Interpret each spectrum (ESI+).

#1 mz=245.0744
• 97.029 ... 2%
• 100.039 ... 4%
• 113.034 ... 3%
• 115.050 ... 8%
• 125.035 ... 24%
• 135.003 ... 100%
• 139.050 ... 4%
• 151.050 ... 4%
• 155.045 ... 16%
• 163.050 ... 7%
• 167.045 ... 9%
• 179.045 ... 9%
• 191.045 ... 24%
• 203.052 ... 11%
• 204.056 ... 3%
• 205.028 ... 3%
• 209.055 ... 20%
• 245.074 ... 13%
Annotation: C7H14N2NaO6+; most likely C7H14N2O6 as [M+Na]+. No structure assigned. Class: Organooxygen compounds. This ion alone may not settle the call. Retention 19 s.
Peaks:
- 100.039 = C4H6NO2+
- 115.050 = C4H7N2O2+
- 125.035 = C5H5N2O2+
- 135.003 = C2H3N2O5+
- 139.050 = C6H7N2O2+
- 155.045 = C6H7N2O3+ (CH7NaO3 lost)
- 167.045 = C7H7N2O3+ (H7NaO3 lost)
- 203.052 = C6H12NaO6+ (CH2N2 lost)
- 245.074 = C7H14N2NaO6+ precursor

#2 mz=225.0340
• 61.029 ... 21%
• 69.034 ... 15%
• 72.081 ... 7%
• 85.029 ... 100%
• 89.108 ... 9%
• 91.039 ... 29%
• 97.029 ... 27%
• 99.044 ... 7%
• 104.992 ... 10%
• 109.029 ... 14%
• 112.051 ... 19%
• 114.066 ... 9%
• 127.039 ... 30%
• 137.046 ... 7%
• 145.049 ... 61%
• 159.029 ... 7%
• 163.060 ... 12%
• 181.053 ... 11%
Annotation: By mass alone: 159.029 C6H7O5+, 109.029 C6H5O2+, 99.044 C5H7O2+, 97.029 C5H5O2+, 85.029 C4H5O2+. Tentative formulas, best first: C7H14O4PS+ 0.31. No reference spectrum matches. Retention 19 s.

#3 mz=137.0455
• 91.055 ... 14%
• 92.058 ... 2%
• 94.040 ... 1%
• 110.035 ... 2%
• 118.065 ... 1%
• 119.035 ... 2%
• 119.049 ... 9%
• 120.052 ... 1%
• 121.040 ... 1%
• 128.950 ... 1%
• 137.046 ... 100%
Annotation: The ion is C5H5N4O+. Retention 20 s.

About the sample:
Organism: Homo sapiens
MS platform: Q Exactive
Material: blood plasma
Study: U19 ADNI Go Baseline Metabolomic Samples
Tags: plasma
